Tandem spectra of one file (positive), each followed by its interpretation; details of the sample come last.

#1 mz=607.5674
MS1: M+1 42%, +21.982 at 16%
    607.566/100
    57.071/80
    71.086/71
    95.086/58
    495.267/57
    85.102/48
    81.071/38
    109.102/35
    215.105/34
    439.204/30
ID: Ion C39H75O4+, likely [M+H-H2O]+ of C39H76O5; structure open. Confidence 0.85. Retention 16.2 min.
Peak formulas, by exact mass: m/z 607.566 precursor | m/z 109.102 C8H13+ | m/z 95.086 C7H11+ | m/z 85.102 C6H13+ | m/z 81.071 C6H9+ | m/z 71.086 C5H11+ | m/z 57.071 C4H9+

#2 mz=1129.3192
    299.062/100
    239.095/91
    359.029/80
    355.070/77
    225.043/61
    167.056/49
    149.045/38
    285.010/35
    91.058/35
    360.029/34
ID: Unassigned. Retention 16.2 min.

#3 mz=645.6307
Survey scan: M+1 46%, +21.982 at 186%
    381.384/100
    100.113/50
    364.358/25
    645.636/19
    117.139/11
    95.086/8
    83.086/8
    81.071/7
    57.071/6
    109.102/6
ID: Tentatively N-[6-[[(Z)-octadec-9-enoyl]amino]hexyl]octadec-9-enamide, CCCCCCCCC=CCCCCCCCC(=O)NCCCCCCNC(=O)CCCCCCCC=CCCCCCCCC or a related isomer (C42H80N2O2, [M+H]+). Confidence 0.53. Retention 16.3 min.
Peak formulas, by exact mass: m/z 645.636 precursor | m/z 381.384 C24H49N2O+ | m/z 364.358 C24H46NO+ | m/z 117.139 C6H17N2+ | m/z 109.102 C8H13+ | m/z 100.113 C6H14N+ | m/z 95.086 C7H11+ | m/z 83.086 C6H11+ | m/z 81.071 C6H9+ | m/z 57.071 C4H9+
Ranked candidates for C42H80N2O2 [M+H]+: N-[6-[[(Z)-octadec-9-enoyl]amino]hexyl]octadec-9-enamide, CCCCCCCCC=CCCCCCCCC(=O)NCCCCCCNC(=O)CCCCCCCC=CCCCCCCCC, p=43% | other, p=57%

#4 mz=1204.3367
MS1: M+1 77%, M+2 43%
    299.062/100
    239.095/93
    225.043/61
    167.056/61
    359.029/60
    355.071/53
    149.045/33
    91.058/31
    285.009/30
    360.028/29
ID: No annotation. Retention 16.3 min.

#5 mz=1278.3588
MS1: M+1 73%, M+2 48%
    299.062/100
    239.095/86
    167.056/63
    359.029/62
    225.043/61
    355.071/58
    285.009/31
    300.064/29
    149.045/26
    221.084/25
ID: Unassigned. Retention 16.7 min.

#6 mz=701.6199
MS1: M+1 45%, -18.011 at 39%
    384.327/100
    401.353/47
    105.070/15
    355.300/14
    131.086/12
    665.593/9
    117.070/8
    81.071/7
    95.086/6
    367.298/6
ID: Best ion formula, uncertain: C44H81N2O4+. Confidence 0.67. Retention 16.8 min.
Peak formulas, by exact mass: m/z 401.353 C26H45N2O+ | m/z 384.327 C26H42NO+ | m/z 367.298 C21H39N2O3+ | m/z 355.300 C25H39O+ | m/z 131.086 C10H11+ | m/z 117.070 C9H9+ | m/z 105.070 C8H9+ | m/z 95.086 C7H11+ | m/z 81.071 C6H9+
Ranked candidates for C44H80N2O4 [M+H]+: CCCCCCC(O)CCCCCCCCCCC(=O)NCc1cccc(CNC(=O)CCCCCCCCCCC(O)CCCCCC)c1, p=32% | other, p=68%

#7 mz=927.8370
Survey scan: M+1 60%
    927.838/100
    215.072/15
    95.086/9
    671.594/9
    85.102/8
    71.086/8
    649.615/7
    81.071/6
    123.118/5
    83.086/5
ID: The ion is C58H112NaO6+. Class: Glycerolipids. This ion alone may not settle the call. Confidence 0.97. Retention 16.8 min.
Peak formulas, by exact mass: m/z 927.838 precursor | m/z 671.594 C42H80NaO4+ | m/z 123.118 C9H15+ | m/z 95.086 C7H11+ | m/z 85.102 C6H13+ | m/z 83.086 C6H11+ | m/z 81.071 C6H9+ | m/z 71.086 C5H11+

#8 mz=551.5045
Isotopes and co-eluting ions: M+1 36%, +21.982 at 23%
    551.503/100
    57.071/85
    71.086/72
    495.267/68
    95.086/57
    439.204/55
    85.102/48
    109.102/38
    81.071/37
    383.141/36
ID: The ion is C35H67O4+. This scan alone may not settle the call. Confidence 0.96. Retention 17.0 min.
Peak formulas, by exact mass: m/z 551.503 precursor | m/z 109.102 C8H13+ | m/z 95.086 C7H11+ | m/z 85.102 C6H13+ | m/z 81.071 C6H9+ | m/z 71.086 C5H11+ | m/z 57.071 C4H9+

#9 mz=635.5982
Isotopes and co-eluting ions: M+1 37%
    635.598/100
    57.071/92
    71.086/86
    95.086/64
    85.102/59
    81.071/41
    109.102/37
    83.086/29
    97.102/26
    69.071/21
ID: Best ion formula, uncertain: C41H79O4+. Class: Glycerolipids. Confidence 0.84. Retention 17.1 min.
Peak formulas, by exact mass: m/z 635.598 precursor | m/z 109.102 C8H13+ | m/z 97.102 C7H13+ | m/z 95.086 C7H11+ | m/z 85.102 C6H13+ | m/z 83.086 C6H11+ | m/z 81.071 C6H9+ | m/z 71.086 C5H11+ | m/z 69.071 C5H9+ | m/z 57.071 C4H9+

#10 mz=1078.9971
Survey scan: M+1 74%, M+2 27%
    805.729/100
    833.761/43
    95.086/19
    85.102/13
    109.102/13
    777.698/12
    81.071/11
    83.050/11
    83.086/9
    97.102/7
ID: Low-mass fragments fit 109.102 C8H13+, 97.102 C7H13+, 95.086 C7H11+, 85.102 C6H13+, 83.086 C6H11+, 83.050 C5H7O+, 81.071 C6H9+. Retention 17.1 min.

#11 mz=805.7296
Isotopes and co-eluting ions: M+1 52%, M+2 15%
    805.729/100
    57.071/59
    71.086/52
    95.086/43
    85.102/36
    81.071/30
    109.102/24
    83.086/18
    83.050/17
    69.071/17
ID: Best ion formula, uncertain: C51H97O6+. Retention 17.1 min.
Peak formulas, by exact mass: m/z 805.729 precursor | m/z 109.102 C8H13+ | m/z 95.086 C7H11+ | m/z 85.102 C6H13+ | m/z 83.086 C6H11+ | m/z 83.050 C5H7O+ | m/z 81.071 C6H9+ | m/z 71.086 C5H11+ | m/z 69.071 C5H9+ | m/z 57.071 C4H9+

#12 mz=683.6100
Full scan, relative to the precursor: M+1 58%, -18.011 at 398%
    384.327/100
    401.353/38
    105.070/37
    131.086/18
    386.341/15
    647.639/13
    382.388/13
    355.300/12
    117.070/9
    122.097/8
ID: Tentative formulas, best first: C44H79N2O3+ (score 0.76, explains 81%). If right, neutral C44H78N2O3, [M+H]+. Under C44H79N2O3+: fragment formulas: 401.353 C26H45N2O+, 384.327 C26H42NO+, 355.300 C25H39O+, 131.086 C10H11+, 122.097 C8H12N+, 117.070 C9H9+, 105.070 C8H9+. Retention 17.2 min.

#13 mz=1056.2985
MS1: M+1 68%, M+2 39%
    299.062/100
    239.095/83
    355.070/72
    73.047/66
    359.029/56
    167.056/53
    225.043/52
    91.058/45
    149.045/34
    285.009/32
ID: Reads as siloxane background ion. Confidence 0.95. Retention 17.3 min.

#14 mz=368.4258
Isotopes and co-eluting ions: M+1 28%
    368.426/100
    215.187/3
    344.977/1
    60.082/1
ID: Best ion formula, uncertain: C25H54N+. This scan alone may not settle the call. Retention 17.3 min.

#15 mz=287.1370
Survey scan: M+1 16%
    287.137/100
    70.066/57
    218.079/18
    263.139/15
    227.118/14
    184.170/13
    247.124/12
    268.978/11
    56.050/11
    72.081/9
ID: Low-mass fragments fit 72.081 C4H10N+, 70.066 C4H8N+, 56.050 C3H6N+. Possible markers: 70.066 (proline immonium). Retention 17.6 min.

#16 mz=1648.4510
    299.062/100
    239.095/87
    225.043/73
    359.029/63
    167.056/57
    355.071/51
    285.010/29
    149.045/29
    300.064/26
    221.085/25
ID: Reads as siloxane background ion. Confidence 0.95. Retention 17.6 min.

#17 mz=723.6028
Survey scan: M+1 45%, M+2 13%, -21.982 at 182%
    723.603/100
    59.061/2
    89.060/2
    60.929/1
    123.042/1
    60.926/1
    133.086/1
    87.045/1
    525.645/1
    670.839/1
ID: Low-mass fragments fit 89.060 C4H9O2+, 87.045 C4H7O2+, 59.061 C2H7N2+. Possible markers: 89.060 (polyethylene glycol unit). Retention 17.7 min.

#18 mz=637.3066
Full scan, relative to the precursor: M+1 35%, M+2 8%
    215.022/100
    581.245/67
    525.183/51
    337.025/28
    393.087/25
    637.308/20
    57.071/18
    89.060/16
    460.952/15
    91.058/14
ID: Neutral losses: C4H8 to 581.245. Low-mass fragments fit 89.060 C4H9O2+, 57.071 C4H9+. Possible markers: 89.060 (polyethylene glycol unit). Retention 17.8 min.

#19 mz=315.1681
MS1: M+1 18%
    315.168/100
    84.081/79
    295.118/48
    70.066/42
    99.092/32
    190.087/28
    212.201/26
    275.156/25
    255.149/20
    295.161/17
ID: Low-mass fragments fit 99.092 C5H11N2+, 84.081 C5H10N+, 70.066 C4H8N+. Possible markers: 84.081 (lysine or pipecolate immonium), 70.066 (proline immonium). Retention 17.8 min.

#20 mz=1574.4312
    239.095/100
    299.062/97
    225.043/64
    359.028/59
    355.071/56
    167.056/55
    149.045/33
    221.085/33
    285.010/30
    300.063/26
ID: Reads as siloxane background ion. Confidence 0.95. Retention 17.9 min.

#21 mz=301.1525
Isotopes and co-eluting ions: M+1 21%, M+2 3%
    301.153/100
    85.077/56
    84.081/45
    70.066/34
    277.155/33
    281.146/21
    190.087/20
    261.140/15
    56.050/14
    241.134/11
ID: Neutral losses: HF to 281.146. Low-mass fragments fit 85.077 C4H9N2+, 84.081 C5H10N+, 70.066 C4H8N+, 56.050 C3H6N+. Possible markers: 84.081 (lysine or pipecolate immonium), 70.066 (proline immonium). Retention 17.9 min.

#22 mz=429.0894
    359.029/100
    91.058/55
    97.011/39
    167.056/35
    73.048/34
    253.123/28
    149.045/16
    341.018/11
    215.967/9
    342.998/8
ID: Reads as siloxane background ion. Confidence 0.95. Retention 17.9 min.

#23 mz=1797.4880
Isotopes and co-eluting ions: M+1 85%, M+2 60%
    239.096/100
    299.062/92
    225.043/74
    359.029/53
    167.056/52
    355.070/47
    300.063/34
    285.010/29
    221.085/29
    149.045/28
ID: Reads as siloxane background ion. Confidence 0.95. Retention 17.9 min.

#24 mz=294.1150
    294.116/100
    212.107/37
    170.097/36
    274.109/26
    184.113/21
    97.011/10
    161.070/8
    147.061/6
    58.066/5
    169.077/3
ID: Neutral losses: HF to 274.109. Low-mass fragments fit 170.097 C12H12N+, 58.066 C3H8N+. The spectrum may be mixed. Retention 17.9 min.

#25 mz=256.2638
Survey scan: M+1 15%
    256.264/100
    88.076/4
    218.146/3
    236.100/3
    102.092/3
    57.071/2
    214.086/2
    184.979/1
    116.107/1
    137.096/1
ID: Tentatively Palmitamide, CCCCCCCCCCCCCCCC(N)=O or a related isomer (C16H33NO, [M+H]+). Retention 18.0 min.

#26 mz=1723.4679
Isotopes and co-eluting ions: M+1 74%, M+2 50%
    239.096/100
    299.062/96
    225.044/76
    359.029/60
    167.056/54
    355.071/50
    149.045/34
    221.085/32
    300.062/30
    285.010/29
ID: Reads as siloxane background ion. Confidence 0.95. Retention 18.0 min.

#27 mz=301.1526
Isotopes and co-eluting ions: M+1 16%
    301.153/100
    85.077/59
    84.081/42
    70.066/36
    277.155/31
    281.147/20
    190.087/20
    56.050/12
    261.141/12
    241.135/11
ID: Neutral losses: HF to 281.147. Low-mass fragments fit 85.077 C4H9N2+, 84.081 C5H10N+, 70.066 C4H8N+, 56.050 C3H6N+. Possible markers: 84.081 (lysine or pipecolate immonium), 70.066 (proline immonium). Retention 18.4 min.

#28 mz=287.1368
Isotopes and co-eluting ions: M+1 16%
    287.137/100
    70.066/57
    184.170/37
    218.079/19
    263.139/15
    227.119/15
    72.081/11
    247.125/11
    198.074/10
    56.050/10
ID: Low-mass fragments fit 72.081 C4H10N+, 70.066 C4H8N+, 56.050 C3H6N+. Possible markers: 70.066 (proline immonium). Retention 18.6 min.

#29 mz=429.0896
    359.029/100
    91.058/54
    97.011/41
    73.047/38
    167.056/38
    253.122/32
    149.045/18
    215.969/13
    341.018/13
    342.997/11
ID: Reads as siloxane background ion. Confidence 0.95. Retention 18.6 min.

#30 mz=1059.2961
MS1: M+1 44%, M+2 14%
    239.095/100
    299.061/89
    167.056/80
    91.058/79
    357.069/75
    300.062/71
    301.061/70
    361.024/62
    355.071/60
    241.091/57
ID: Unassigned. Retention 18.7 min.

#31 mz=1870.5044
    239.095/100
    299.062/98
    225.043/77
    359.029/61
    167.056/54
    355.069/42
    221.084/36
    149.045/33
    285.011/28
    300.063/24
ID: Reads as siloxane background ion. Confidence 0.95. Retention 18.8 min.

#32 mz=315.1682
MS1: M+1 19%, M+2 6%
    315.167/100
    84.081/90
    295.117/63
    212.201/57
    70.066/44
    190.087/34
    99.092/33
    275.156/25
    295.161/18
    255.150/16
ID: Low-mass fragments fit 99.092 C5H11N2+, 84.081 C5H10N+, 70.066 C4H8N+. Possible markers: 84.081 (lysine or pipecolate immonium), 70.066 (proline immonium). Retention 18.8 min.

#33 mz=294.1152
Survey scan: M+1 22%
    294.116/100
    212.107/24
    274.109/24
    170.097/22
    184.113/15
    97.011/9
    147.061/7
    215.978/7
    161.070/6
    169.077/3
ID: Neutral losses: HF to 274.109. Low-mass fragments fit 170.097 C12H12N+. Retention 18.8 min.

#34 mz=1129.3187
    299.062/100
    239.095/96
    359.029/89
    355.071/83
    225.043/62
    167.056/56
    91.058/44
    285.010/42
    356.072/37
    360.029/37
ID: Reads as siloxane background ion. Confidence 0.95. Retention 18.8 min.

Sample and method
Sample origin: Danio rerio
Instrument: Thermo Q Exactive HF-X Orbitrap
Genotype: tango2 mutant
Material: muscle
Time: 4 weeks
Method: reversed phase C18, positive/negative switching, lipidomics
This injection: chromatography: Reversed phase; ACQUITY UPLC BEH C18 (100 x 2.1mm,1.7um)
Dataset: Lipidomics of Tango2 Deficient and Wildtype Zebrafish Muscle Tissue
